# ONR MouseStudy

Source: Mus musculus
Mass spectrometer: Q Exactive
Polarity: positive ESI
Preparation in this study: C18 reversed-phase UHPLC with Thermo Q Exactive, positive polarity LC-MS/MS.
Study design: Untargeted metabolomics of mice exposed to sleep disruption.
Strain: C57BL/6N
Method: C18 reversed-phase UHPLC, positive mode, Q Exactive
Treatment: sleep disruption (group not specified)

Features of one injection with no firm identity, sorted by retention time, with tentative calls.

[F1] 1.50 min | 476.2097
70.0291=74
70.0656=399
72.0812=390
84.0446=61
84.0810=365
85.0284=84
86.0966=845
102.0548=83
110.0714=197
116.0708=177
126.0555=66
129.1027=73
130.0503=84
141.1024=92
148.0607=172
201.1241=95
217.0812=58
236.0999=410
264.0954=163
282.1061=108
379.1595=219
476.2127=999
Ion C20H31N5NaO7+, likely [M+Na]+ of C20H31N5O7; structure open. (p = 0.88).
Peak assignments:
- 476.2127 = C20H31N5NaO7+ precursor
- 217.0812 = C8H13N2O5+
- 148.0607 = C5H10NO4+
- 141.1024 = C7H13N2O+
- 130.0503 = C5H8NO3+
- 129.1027 = C6H13N2O+
- 126.0555 = C6H8NO2+
- 116.0708 = C5H10NO2+
- 110.0714 = C5H8N3+
- 102.0548 = C4H8NO2+
- 86.0966 = C5H12N+
- 85.0284 = C4H5O2+
- 84.0810 = C5H10N+
- 84.0446 = C4H6NO+
- 72.0812 = C4H10N+
- 70.0656 = C4H8N+
- 70.0291 = C3H4NO+

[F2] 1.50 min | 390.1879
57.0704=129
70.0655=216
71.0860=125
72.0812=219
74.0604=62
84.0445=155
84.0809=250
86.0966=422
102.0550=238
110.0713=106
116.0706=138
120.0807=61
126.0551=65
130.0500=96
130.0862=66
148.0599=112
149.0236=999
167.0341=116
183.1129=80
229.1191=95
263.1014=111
[M+H]+ of C16H27N3O8; a weak lead is Leu-Glu-Glu, CC(C)CC(N)C(=O)NC(CCC(=O)O)C(=O)NC(CCC(=O)O)C(=O)O or something close to it. (p = 0.51).
Possible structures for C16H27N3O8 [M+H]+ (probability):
- Leu-Glu-Glu, CC(C)CC(N)C(=O)NC(CCC(=O)O)C(=O)NC(CCC(=O)O)C(=O)O (0.10)
- Glu-Leu-Glu, CC(C)CC(NC(=O)C(N)CCC(=O)O)C(=O)NC(CCC(=O)O)C(=O)O (0.03)
- Ile-Glu-Glu, CCC(C)C(N)C(=O)NC(CCC(=O)O)C(=O)NC(CCC(=O)O)C(=O)O (0.03)
- not listed (0.84)
Peak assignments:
- 263.1014 = C13H15N2O4+
- 229.1191 = C10H17N2O4+
- 183.1129 = C9H15N2O2+
- 167.0341 = C8H7O4+
- 149.0236 = C8H5O3+
- 148.0599 = C5H10NO4+
- 130.0862 = C6H12NO2+
- 130.0500 = C5H8NO3+
- 126.0551 = C6H8NO2+
- 120.0807 = C8H10N+
- 116.0706 = C5H10NO2+
- 110.0713 = C5H8N3+
- 102.0550 = C4H8NO2+
- 86.0966 = C5H12N+
- 84.0809 = C5H10N+
- 84.0445 = C4H6NO+
- 74.0604 = C3H8NO+
- 72.0812 = C4H10N+
- 71.0860 = C5H11+
- 70.0655 = C4H8N+
- 57.0704 = C4H9+

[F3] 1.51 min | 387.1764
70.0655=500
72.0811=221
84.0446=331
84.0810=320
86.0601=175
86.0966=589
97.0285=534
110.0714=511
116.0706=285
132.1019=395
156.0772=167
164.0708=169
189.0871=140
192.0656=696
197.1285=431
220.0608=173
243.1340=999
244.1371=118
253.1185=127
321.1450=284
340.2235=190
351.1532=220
Fragments with one fitting formula: 116.0706 C5H10NO2+, 86.0966 C5H12N+, 86.0601 C4H8NO+, 84.0810 C5H10N+, 84.0446 C4H6NO+, 72.0811 C4H10N+, 70.0655 C4H8N+. Commonly read as 86.0966 (leucine or isoleucine immonium), 84.0810 (lysine or pipecolate immonium), 84.0446 (glutamate or glutamine fragment), though other structures fit.

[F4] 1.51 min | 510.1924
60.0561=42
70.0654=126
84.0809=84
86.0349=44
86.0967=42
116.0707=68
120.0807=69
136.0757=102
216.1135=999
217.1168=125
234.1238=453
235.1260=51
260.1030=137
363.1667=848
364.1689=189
Fragments with one fitting formula: 120.0807 C8H10N+, 116.0707 C5H10NO2+, 84.0809 C5H10N+, 70.0654 C4H8N+.

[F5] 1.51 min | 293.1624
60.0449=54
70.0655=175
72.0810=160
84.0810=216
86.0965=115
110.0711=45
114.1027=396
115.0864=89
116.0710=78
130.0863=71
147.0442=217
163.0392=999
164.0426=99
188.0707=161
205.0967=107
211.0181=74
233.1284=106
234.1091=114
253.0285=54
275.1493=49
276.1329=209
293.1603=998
Fragments with one fitting formula: 116.0710 C5H10NO2+, 115.0864 C5H11N2O+, 86.0965 C5H12N+, 84.0810 C5H10N+, 72.0810 C4H10N+, 70.0655 C4H8N+, 60.0449 C2H6NO+. Commonly read as 84.0810 (lysine or pipecolate immonium), 70.0655 (proline immonium), though other structures fit. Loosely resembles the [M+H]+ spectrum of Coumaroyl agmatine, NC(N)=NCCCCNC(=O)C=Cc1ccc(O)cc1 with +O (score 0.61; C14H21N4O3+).

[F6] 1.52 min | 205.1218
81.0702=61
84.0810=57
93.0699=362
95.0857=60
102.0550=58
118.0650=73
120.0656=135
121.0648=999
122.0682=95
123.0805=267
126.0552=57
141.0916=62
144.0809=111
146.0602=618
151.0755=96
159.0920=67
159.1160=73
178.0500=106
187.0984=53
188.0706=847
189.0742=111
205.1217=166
Tentative composition C13H17O2+. This spectrum alone may not be enough to confirm it. Some main peaks are unassigned, so the spectrum may be mixed.

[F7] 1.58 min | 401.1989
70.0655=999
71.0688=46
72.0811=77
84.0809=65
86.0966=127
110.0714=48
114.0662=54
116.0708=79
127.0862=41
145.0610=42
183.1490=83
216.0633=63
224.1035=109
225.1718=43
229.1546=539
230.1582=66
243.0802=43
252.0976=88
Fragments with one fitting formula: 116.0708 C5H10NO2+, 86.0966 C5H12N+, 84.0809 C5H10N+, 72.0811 C4H10N+, 70.0655 C4H8N+. Commonly read as 70.0655 (proline immonium), though other structures fit.

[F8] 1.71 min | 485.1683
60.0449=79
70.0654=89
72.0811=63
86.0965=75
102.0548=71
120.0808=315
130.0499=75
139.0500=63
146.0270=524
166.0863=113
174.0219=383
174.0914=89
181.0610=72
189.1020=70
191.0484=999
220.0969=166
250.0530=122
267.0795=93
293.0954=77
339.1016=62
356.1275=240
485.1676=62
Mass differences fit C5H7NO3 to 356.1275. Fragments with one fitting formula: 139.0500 C6H7N2O2+, 130.0499 C5H8NO3+, 120.0808 C8H10N+, 102.0548 C4H8NO2+, 86.0965 C5H12N+, 72.0811 C4H10N+, 70.0654 C4H8N+, 60.0449 C2H6NO+. Commonly read as 120.0808 (phenylalanine immonium), though other structures fit.

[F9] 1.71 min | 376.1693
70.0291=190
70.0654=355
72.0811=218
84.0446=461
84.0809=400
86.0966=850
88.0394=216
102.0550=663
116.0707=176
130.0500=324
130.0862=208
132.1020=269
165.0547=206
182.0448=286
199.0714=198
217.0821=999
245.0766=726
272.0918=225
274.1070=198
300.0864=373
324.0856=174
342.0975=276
[M+H]+ of C15H25N3O8; a weak lead is Asp-Glu-Leu, CC(C)CC(NC(=O)C(CCC(=O)O)NC(=O)C(N)CC(=O)O)C(=O)O or something close to it. (p = 0.50).
Possible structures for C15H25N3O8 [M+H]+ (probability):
- Asp-Glu-Ile, CCC(C)C(NC(=O)C(CCC(=O)O)NC(=O)C(N)CC(=O)O)C(=O)O (0.09)
- Asp-Glu-Leu, CC(C)CC(NC(=O)C(CCC(=O)O)NC(=O)C(N)CC(=O)O)C(=O)O (0.08)
- not listed (0.83)
Peak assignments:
- 245.0766 = C9H13N2O6+
- 217.0821 = C8H13N2O5+
- 199.0714 = C8H11N2O4+
- 182.0448 = C8H8NO4+
- 165.0547 = C9H9O3+
- 132.1020 = C6H14NO2+
- 130.0862 = C6H12NO2+
- 130.0500 = C5H8NO3+
- 116.0707 = C5H10NO2+
- 102.0550 = C4H8NO2+
- 88.0394 = C3H6NO2+
- 86.0966 = C5H12N+
- 84.0809 = C5H10N+
- 84.0446 = C4H6NO+
- 72.0811 = C4H10N+
- 70.0654 = C4H8N+
- 70.0291 = C3H4NO+

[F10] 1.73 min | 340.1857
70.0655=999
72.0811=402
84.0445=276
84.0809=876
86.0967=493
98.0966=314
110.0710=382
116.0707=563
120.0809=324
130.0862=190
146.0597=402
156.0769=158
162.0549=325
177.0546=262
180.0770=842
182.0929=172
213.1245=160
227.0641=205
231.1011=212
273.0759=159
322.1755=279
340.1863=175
Ion C16H26N3O5+, likely [M+H]+ of C16H25N3O5; structure open. A better scan would help confirm this. (p = 0.70).
Peak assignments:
- 340.1863 = C16H26N3O5+ precursor
- 322.1755 = C16H24N3O4+ (loss of H2O)
- 231.1011 = C14H15O3+
- 213.1245 = C10H17N2O3+
- 182.0929 = C8H12N3O2+
- 180.0770 = C8H10N3O2+
- 177.0546 = C10H9O3+
- 162.0549 = C9H8NO2+
- 156.0769 = C6H10N3O2+
- 146.0597 = C9H8NO+
- 130.0862 = C6H12NO2+
- 120.0809 = C8H10N+
- 116.0707 = C5H10NO2+
- 110.0710 = C5H8N3+
- 98.0966 = C6H12N+
- 86.0967 = C5H12N+
- 84.0809 = C5H10N+
- 84.0445 = C4H6NO+
- 72.0811 = C4H10N+
- 70.0655 = C4H8N+

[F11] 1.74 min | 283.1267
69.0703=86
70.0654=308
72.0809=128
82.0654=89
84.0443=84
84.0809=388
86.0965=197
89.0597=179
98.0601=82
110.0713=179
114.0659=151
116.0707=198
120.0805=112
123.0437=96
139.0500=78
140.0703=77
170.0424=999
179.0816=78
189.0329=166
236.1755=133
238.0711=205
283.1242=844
Fragments with one fitting formula: 120.0805 C8H10N+, 116.0707 C5H10NO2+, 114.0659 C4H8N3O+, 89.0597 C4H9O2+, 86.0965 C5H12N+, 84.0809 C5H10N+, 84.0443 C4H6NO+, 82.0654 C5H8N+, 72.0809 C4H10N+, 70.0654 C4H8N+, 69.0703 C5H9+. Commonly read as 89.0597 (polyethylene glycol unit), 86.0965 (leucine or isoleucine immonium), 84.0809 (lysine or pipecolate immonium), though other structures fit.

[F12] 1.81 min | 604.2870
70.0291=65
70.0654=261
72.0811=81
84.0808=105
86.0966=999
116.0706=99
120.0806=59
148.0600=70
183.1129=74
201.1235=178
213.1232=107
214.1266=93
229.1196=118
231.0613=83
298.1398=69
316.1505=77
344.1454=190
Fragments with one fitting formula: 120.0806 C8H10N+, 116.0706 C5H10NO2+, 86.0966 C5H12N+, 84.0808 C5H10N+, 72.0811 C4H10N+, 70.0654 C4H8N+, 70.0291 C3H4NO+. Commonly read as 86.0966 (leucine or isoleucine immonium), 70.0654 (proline immonium), though other structures fit.

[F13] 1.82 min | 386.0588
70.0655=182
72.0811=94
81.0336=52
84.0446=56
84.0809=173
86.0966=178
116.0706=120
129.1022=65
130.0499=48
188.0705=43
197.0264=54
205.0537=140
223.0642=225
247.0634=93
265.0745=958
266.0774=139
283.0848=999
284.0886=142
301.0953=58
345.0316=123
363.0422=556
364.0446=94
Fragments with one fitting formula: 116.0706 C5H10NO2+, 86.0966 C5H12N+, 84.0809 C5H10N+, 84.0446 C4H6NO+, 72.0811 C4H10N+, 70.0655 C4H8N+. Commonly read as 86.0966 (leucine or isoleucine immonium), 84.0809 (lysine or pipecolate immonium), 70.0655 (proline immonium), though other structures fit.

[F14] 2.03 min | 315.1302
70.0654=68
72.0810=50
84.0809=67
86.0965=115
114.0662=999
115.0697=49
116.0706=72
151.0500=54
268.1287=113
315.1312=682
Composition C15H20N2NaO4+; not identified further. Another ion of the same compound would help confirm this.

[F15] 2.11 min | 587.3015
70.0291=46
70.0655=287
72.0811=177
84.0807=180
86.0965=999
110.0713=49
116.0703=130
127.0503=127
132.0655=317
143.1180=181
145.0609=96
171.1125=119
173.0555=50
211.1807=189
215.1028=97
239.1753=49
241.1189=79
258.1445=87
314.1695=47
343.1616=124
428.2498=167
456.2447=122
Ion C25H43N6O10+, likely [M+H]+ of C25H42N6O10; structure open. A better scan would help confirm this. (p = 0.89).
Peak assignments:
- 456.2447 = C20H34N5O7+
- 258.1445 = C11H20N3O4+
- 239.1753 = C13H23N2O2+
- 211.1807 = C12H23N2O+
- 173.0555 = C6H9N2O4+
- 171.1125 = C8H15N2O2+
- 145.0609 = C5H9N2O3+
- 143.1180 = C7H15N2O+
- 132.0655 = C5H10NO3+
- 127.0503 = C5H7N2O2+
- 116.0703 = C5H10NO2+
- 110.0713 = C5H8N3+
- 86.0965 = C5H12N+
- 84.0807 = C5H10N+
- 72.0811 = C4H10N+
- 70.0655 = C4H8N+
- 70.0291 = C3H4NO+

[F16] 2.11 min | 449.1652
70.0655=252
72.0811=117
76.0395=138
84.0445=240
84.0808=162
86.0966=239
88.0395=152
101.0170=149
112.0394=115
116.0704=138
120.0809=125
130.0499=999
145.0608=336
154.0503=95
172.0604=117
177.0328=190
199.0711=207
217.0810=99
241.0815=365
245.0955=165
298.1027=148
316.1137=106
Fragments with one fitting formula: 154.0503 C7H8NO3+, 145.0608 C5H9N2O3+, 130.0499 C5H8NO3+, 120.0809 C8H10N+, 116.0704 C5H10NO2+, 112.0394 C5H6NO2+, 88.0395 C3H6NO2+, 86.0966 C5H12N+, 84.0808 C5H10N+, 84.0445 C4H6NO+, 76.0395 C2H6NO2+, 72.0811 C4H10N+, 70.0655 C4H8N+. Commonly read as 86.0966 (leucine or isoleucine immonium), 84.0808 (lysine or pipecolate immonium), 84.0445 (glutamate or glutamine fragment), though other structures fit.

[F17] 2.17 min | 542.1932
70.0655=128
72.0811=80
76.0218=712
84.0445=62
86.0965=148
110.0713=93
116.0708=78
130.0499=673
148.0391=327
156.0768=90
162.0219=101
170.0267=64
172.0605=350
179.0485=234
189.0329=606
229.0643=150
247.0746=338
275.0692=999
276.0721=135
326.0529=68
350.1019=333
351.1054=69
Fragments with one fitting formula: 130.0499 C5H8NO3+, 116.0708 C5H10NO2+, 86.0965 C5H12N+, 84.0445 C4H6NO+, 72.0811 C4H10N+, 70.0655 C4H8N+.

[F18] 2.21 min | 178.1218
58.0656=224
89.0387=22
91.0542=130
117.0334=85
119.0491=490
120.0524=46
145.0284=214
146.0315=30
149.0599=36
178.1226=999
Composition C11H16NO+; not identified further. A better scan would help confirm this. (p = 0.95).
Possible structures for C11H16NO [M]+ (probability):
- (3-formylphenyl)methyl-trimethylazanium, C[N+](C)(C)Cc1cccc(C=O)c1 (0.06)
- (2-formylphenyl)methyl-trimethylazanium, C[N+](C)(C)Cc1ccccc1C=O (0.04)
- not listed (0.90)
Peak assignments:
- 178.1226 = C11H16NO+ precursor
- 119.0491 = C8H7O+ (loss of C3H9N)
- 91.0542 = C7H7+ (loss of C4H9NO)
- 89.0387 = C7H5+ (loss of C4H11NO)
- 58.0656 = C3H8N+

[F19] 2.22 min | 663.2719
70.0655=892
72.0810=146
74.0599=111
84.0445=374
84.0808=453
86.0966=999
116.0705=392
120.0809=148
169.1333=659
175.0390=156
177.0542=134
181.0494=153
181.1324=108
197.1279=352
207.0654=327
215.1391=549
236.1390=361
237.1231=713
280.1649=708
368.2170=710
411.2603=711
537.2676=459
Ranked ion formulas (unconfirmed): C27H43N4O15+ (score 0.61, explains 100%). Top candidate: [M+H]+ of C27H42N4O15. Assuming C27H43N4O15+: main product ions: 537.2676 C23H41N2O12+, 368.2170 C18H30N3O5+, 280.1649 C14H22N3O3+, 237.1231 C12H17N2O3+, 236.1390 C12H18N3O2+, 215.1391 C10H19N2O3+, 207.0654 C11H11O4+, 197.1279 C10H17N2O2+, 181.0494 C9H9O4+, 177.0542 C10H9O3+, 175.0390 C10H7O3+, 169.1333 C9H17N2O+, 120.0809 C8H10N+, 116.0705 C5H10NO2+, 86.0966 C5H12N+, 84.0808 C5H10N+, 84.0445 C4H6NO+, 74.0599 C3H8NO+, 72.0810 C4H10N+, 70.0655 C4H8N+.

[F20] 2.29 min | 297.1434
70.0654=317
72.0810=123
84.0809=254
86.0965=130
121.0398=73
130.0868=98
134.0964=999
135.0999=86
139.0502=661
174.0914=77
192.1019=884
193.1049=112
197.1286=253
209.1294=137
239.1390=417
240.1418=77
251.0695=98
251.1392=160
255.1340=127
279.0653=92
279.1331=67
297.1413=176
Ion C14H21N2O5+, likely [M+H]+ of C14H20N2O5; structure open. Likely class: Carboxylic acids and derivatives. (p = 0.78).
Peak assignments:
- 297.1413 = C14H21N2O5+ precursor
- 279.1331 = C14H19N2O4+ (loss of H2O)
- 255.1340 = C12H19N2O4+ (loss of C2H2O)
- 251.1392 = C13H19N2O3+ (loss of CH2O2)
- 239.1390 = C12H19N2O3+ (loss of C2H2O2)
- 209.1294 = C11H17N2O2+ (loss of C3H4O3)
- 197.1286 = C10H17N2O2+
- 192.1019 = C11H14NO2+
- 174.0914 = C11H12NO+
- 139.0502 = C6H7N2O2+
- 134.0964 = C9H12N+
- 130.0868 = C6H12NO2+
- 121.0398 = C6H5N2O+
- 86.0965 = C5H12N+
- 84.0809 = C5H10N+
- 72.0810 = C4H10N+
- 70.0654 = C4H8N+

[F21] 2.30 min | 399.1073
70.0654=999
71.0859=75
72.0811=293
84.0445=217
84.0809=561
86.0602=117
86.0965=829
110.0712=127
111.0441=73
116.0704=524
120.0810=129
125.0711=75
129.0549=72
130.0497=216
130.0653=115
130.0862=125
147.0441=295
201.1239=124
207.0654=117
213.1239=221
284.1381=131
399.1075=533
Fragments with one fitting formula: 130.0653 C9H8N+, 130.0497 C5H8NO3+, 129.0549 C6H9O3+, 120.0810 C8H10N+, 116.0704 C5H10NO2+, 86.0965 C5H12N+, 86.0602 C4H8NO+, 84.0809 C5H10N+, 84.0445 C4H6NO+, 72.0811 C4H10N+, 71.0859 C5H11+, 70.0654 C4H8N+. Commonly read as 86.0965 (leucine or isoleucine immonium), 84.0809 (lysine or pipecolate immonium), 84.0445 (glutamate or glutamine fragment), though other structures fit.

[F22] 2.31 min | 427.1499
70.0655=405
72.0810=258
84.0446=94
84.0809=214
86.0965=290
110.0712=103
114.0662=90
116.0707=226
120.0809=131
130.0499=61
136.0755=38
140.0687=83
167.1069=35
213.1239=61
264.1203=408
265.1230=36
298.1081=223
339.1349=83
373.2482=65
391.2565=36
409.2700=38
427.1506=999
Mass differences fit C5H7NO3 to 298.1081. Fragments with one fitting formula: 130.0499 C5H8NO3+, 120.0809 C8H10N+, 116.0707 C5H10NO2+, 86.0965 C5H12N+, 84.0809 C5H10N+, 84.0446 C4H6NO+, 72.0810 C4H10N+, 70.0655 C4H8N+. Commonly read as 120.0809 (phenylalanine immonium), 86.0965 (leucine or isoleucine immonium), 84.0809 (lysine or pipecolate immonium), though other structures fit.
